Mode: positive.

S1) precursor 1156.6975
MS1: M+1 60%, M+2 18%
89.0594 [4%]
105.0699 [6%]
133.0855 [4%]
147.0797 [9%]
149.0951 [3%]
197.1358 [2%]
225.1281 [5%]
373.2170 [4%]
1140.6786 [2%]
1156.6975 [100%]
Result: Formula: undetermined. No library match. RT = 20.8 min Collision energy 15.

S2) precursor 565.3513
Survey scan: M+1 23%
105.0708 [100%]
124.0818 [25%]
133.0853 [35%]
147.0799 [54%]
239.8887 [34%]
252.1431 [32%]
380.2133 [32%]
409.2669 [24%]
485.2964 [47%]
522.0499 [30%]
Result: Formula: undetermined. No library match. RT = 20.8 min Collision energy 15.

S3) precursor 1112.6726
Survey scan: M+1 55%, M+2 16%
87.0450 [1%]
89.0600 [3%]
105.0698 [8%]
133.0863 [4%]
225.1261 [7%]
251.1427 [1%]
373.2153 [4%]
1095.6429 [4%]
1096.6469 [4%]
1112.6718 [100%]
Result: Neutral losses: NH3 to 1095.6429. Main product ions: 1095.6429 C58H95O19+, 373.2153 C26H29O2+, 225.1261 C16H17O+, 133.0863 C6H13O3+, 105.0698 C8H9+, 89.0600 C4H9O2+. Ion formula probably C58H98NO19+. Confidence 0.51. RT = 20.9 min Collision energy 15.

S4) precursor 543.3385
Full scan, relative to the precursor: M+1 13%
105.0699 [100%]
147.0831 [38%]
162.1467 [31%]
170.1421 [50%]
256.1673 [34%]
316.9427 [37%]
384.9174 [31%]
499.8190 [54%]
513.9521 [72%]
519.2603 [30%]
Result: Reads as multiply charged ion. Another ion of the same compound would help confirm this. Confidence 0.90. RT = 20.9 min Collision energy 15.

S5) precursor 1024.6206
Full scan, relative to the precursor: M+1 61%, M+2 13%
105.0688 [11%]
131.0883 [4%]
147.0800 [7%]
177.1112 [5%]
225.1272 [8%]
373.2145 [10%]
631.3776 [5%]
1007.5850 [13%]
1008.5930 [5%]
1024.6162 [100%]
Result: Neutral losses: NH3 to 1007.5850. Formula: undetermined. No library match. RT = 20.9 min Collision energy 15.

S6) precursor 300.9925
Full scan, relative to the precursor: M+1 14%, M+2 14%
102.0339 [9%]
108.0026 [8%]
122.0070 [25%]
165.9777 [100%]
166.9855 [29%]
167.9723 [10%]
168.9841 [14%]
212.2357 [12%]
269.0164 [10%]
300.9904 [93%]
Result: Fragments: 269.0164 C14H9N2S2+, 165.9777 C7H4NS2+, 102.0339 C7H4N+. Likely formula C14H8N2S3 ([M+H]+, ion C14H9N2S3+). Confidence 0.78. RT = 21.0 min Collision energy 15.
Possible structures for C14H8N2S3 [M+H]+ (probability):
2-(1,3-benzothiazol-2-ylsulfanyl)-1,3-benzothiazole, c1ccc2sc(Sc3nc4ccccc4s3)nc2c1, p=0.37
not listed, p=0.63

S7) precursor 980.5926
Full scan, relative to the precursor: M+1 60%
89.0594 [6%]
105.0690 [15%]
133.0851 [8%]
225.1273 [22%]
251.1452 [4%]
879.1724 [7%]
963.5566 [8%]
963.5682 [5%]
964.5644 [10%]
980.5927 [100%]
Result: Neutral losses: NH3 to 963.5682, NH3 to 963.5566. Formula: undetermined. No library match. RT = 21.0 min Collision energy 15.

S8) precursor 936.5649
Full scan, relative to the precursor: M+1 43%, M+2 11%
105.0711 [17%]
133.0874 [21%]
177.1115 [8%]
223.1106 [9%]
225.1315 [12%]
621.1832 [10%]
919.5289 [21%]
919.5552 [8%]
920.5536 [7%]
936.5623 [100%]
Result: Neutral losses: NH3 to 919.5289. Formula: undetermined. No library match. RT = 21.0 min Collision energy 15.

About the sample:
Mass spectrometer: Waters SYNAPT G2-S
